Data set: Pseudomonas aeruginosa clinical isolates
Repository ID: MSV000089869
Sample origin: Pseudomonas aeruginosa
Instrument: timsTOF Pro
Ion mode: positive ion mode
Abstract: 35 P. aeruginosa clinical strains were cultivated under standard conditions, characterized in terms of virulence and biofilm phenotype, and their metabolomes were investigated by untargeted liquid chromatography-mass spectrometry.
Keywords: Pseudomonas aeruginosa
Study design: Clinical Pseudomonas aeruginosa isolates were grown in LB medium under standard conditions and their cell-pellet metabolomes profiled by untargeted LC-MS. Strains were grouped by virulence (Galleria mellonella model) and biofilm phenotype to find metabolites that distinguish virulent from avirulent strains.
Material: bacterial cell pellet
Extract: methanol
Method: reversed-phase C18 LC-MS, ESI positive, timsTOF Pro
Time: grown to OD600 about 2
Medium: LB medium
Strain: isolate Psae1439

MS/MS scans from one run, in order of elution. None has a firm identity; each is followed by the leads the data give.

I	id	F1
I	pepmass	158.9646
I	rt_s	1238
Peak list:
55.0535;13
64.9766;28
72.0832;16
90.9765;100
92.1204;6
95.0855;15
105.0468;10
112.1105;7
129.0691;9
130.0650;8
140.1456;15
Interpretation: Likely inorganic or metal-containing ion. This scan alone may not settle the call. (p = 0.67)

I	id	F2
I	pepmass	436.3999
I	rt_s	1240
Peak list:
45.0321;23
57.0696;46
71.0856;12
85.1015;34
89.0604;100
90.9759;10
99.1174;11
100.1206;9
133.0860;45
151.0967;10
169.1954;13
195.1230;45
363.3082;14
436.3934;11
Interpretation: Ion C24H54NO5+, likely [M+NH4]+ of C24H50O5; structure open. (p = 0.83).
Fragment ions: 195.1230 C8H19O5+; 169.1954 C12H25+; 151.0967 C6H15O4+; 99.1174 C7H15+; 85.1015 C6H13+; 71.0856 C5H11+; 57.0696 C4H9+
Structure candidates for C24H50O5 [M+NH4]+, most likely first: 2-[2-[2-(2-hexadecoxyethoxy)ethoxy]ethoxy]ethanol, CCCCCCCCCCCCCCCCOCCOCCOCCOCCO: 44%; none of these: 56%

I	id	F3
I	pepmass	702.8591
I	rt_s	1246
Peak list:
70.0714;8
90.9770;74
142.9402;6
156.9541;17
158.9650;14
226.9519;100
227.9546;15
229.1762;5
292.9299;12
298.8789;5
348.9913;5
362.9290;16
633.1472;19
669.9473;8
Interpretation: Probably not a sample metabolite as such: salt cluster ion, C7H14O21P2Na9+. This scan alone may not settle the call. (p = 0.80)

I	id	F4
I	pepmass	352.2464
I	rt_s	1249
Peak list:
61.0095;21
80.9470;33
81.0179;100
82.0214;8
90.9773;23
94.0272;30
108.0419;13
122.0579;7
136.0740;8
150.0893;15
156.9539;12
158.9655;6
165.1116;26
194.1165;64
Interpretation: Tentative composition C18H35NNaO4+. This scan alone may not settle the call. (p = 0.73).
Fragment ions: 165.1116 C7H17O4+; 150.0893 C7H13NNaO+; 136.0740 C6H11NNaO+; 122.0579 C5H9NNaO+; 108.0419 C4H7NNaO+; 94.0272 C3H5NNaO+; 81.0179 CH5O4+
Structure candidates for C18H35NO4 [M+Na]+, most likely first: CCCCCCCCC1OOC(CCCCCCCC(N)=O)O1 (in silico): 11%; none of these: 89%

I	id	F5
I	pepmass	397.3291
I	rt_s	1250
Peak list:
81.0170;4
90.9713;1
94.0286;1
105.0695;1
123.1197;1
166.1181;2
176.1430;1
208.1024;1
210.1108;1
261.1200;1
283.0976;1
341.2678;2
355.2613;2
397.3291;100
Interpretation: Tentative composition C22H46NaO4+. Another ion of the same compound would help confirm this.

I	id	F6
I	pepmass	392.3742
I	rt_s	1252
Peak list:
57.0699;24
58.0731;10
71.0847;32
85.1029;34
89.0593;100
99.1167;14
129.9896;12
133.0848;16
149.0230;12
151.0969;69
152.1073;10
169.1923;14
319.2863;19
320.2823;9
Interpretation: Ion C22H50NO4+, likely [M+NH4]+ of C22H46O4; structure open. This scan alone may not settle the call. (p = 0.70).
Fragment ions: 151.0969 C6H15O4+; 99.1167 C7H15+; 71.0847 C5H11+; 57.0699 C4H9+
Structure candidates for C22H46O4 [M+NH4]+, most likely first: 2-[2-(2-hexadecoxyethoxy)ethoxy]ethanol, CCCCCCCCCCCCCCCCOCCOCCOCCO: 27%; none of these: 73%

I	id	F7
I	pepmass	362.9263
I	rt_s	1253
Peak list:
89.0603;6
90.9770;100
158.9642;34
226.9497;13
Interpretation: Probably not a sample metabolite as such: salt cluster ion, C5H5O10Na6+. (p = 0.94)

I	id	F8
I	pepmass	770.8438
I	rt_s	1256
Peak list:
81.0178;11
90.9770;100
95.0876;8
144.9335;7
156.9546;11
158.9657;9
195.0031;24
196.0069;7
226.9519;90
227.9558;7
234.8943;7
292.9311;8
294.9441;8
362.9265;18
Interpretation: Probably not a sample metabolite as such: salt cluster ion, C8H15O23P2Na10+. (p = 0.74)
